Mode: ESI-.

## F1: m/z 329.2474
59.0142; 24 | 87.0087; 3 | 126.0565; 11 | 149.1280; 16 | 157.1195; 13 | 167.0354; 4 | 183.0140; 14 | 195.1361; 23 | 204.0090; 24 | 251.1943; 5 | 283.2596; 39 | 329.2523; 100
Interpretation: Small ions: 87.0087 C3H3O3-, 59.0142 C2H3O2-. Elutes at 0.7 min. Energy setting: 30.

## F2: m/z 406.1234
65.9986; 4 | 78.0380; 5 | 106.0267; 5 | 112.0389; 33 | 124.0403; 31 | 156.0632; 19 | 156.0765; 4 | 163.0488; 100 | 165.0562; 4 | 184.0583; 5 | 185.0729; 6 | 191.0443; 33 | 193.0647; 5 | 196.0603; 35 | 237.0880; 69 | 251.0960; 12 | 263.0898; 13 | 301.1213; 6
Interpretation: Formula candidates: C18H20N3O8- 0.30. Elutes at 0.7 min. Energy setting: 30.

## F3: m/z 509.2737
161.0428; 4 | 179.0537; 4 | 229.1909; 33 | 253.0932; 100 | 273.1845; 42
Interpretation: Probably MGMG 18:5, C27H42O9, as [M-H]-. (p = 0.79). Elutes at 0.7 min. Energy setting: 30.
Peak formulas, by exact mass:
  m/z 253.0932 C9H17O8-
  m/z 273.1845 C18H25O2-

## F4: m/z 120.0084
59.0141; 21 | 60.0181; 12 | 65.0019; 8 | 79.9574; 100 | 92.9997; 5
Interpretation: Composition C6H2NO2-; not identified further. This scan alone may not settle the call. Much of the strong signal is not assigned to this ion. Elutes at 0.7 min. Energy setting: 30.

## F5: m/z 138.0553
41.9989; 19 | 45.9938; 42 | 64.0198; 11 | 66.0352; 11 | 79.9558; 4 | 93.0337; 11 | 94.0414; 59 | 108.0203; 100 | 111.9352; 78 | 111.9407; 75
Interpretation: Tentative composition C7H8NO2-. (p = 0.75). Elutes at 0.7 min. Energy setting: 30.
Peak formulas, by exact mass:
  m/z 41.9989 CNO- (loss of C6H8O)
  m/z 64.0198 C4H2N- (loss of C3H6O2)
  m/z 66.0352 C4H4N- (loss of C3H4O2)
  m/z 93.0337 C6H5O- (loss of CH3NO)

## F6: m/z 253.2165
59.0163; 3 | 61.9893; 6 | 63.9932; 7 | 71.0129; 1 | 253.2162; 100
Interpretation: Tentative composition C16H29O2-. Elutes at 0.7 min. Energy setting: 30.

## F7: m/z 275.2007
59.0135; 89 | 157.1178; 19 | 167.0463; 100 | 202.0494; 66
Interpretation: Composition C16H28NaO2-; not identified further. This ion alone may not settle the call. Much of the strong signal is not assigned to this ion. Elutes at 0.7 min. Energy setting: 30.

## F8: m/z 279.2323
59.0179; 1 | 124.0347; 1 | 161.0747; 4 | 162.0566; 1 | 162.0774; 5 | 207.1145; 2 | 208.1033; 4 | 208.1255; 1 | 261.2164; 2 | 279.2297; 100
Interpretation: Tentative composition C18H31O2-. This scan alone may not settle the call. Elutes at 0.8 min. Energy setting: 30.

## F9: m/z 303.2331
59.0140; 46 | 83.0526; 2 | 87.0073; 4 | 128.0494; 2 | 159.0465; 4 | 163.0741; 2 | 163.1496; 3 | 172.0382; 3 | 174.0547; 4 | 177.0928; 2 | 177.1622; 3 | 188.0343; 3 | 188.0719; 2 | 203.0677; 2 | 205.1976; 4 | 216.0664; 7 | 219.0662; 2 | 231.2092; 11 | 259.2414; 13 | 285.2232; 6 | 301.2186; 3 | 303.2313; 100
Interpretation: Ion C20H31O2-, likely [M-H]- of C20H32O2; structure open. Likely class: Fatty Acyls. (p = 0.94). Elutes at 0.8 min. Energy setting: 30.
Peak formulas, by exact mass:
  m/z 59.0140 C2H3O2-
  m/z 163.1496 C12H19-
  m/z 177.0928 C11H13O2-
  m/z 205.1976 C15H25- (loss of C5H6O2)
  m/z 231.2092 C17H27- (loss of C3H4O2)
  m/z 259.2414 C19H31- (loss of CO2)
  m/z 285.2232 C20H29O- (loss of H2O)
  m/z 303.2313 precursor

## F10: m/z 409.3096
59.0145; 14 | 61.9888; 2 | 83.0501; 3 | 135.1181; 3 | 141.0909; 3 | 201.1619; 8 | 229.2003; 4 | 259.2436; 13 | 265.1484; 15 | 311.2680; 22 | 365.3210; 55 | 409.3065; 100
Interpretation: Tentatively the lipid FA 28:7 (C28H42O2, [M-H]-). (p = 0.54). Elutes at 0.8 min. Energy setting: 30.
Peak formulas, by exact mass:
  m/z 59.0145 C2H3O2-
  m/z 83.0501 C5H7O-
  m/z 135.1181 C10H15-
  m/z 141.0909 C8H13O2-
  m/z 259.2436 C19H31-
  m/z 365.3210 C27H41- (loss of CO2)
  m/z 409.3065 precursor

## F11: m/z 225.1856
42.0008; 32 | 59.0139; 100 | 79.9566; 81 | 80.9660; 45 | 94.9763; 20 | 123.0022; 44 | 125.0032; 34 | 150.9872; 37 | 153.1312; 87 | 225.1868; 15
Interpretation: Tentative composition C14H25O2-. Much of the strong signal is not assigned to this ion. The spectrum may be mixed. Elutes at 0.8 min. Energy setting: 30.

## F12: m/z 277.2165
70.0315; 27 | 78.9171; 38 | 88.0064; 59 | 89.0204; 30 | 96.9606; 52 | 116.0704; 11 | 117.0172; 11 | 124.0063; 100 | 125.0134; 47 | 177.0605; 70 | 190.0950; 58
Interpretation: Composition C18H29O2-; not identified further. This scan alone may not settle the call. Much of the strong signal is not assigned to this ion. Elutes at 0.8 min. Energy setting: 30.

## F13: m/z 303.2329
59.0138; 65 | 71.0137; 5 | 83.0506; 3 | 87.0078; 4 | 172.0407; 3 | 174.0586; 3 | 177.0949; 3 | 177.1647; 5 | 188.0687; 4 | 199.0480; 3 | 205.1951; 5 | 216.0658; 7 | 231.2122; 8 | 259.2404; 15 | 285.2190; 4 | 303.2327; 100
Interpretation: Ion C20H31O2-, likely [M-H]- of C20H32O2; structure open. Likely class: Fatty Acyls. (p = 0.94). Elutes at 0.8 min. Energy setting: 30.
Peak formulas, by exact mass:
  m/z 59.0138 C2H3O2-
  m/z 71.0137 C3H3O2-
  m/z 83.0506 C5H7O-
  m/z 177.1647 C13H21-
  m/z 205.1951 C15H25- (loss of C5H6O2)
  m/z 231.2122 C17H27- (loss of C3H4O2)
  m/z 259.2404 C19H31- (loss of CO2)
  m/z 285.2190 C20H29O- (loss of H2O)
  m/z 303.2327 precursor

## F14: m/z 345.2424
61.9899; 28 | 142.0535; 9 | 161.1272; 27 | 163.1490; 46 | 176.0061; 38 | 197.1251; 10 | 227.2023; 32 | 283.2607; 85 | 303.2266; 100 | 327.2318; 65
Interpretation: Tentative composition C22H33O3-. Elutes at 0.8 min. Energy setting: 30.

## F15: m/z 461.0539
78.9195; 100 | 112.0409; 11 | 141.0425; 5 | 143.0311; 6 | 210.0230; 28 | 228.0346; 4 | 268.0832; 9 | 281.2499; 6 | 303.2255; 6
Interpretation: Reads as inorganic or metal-containing ion. (p = 0.80). Elutes at 0.8 min. Energy setting: 30.

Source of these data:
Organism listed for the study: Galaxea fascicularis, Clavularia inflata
Mass spectrometer: ABI Sciex 6600 TripleTOF
Time: 72 h
Method: HILIC, negative mode
Material: whole coral holobiont
Treatment: control (27 °C)
Sample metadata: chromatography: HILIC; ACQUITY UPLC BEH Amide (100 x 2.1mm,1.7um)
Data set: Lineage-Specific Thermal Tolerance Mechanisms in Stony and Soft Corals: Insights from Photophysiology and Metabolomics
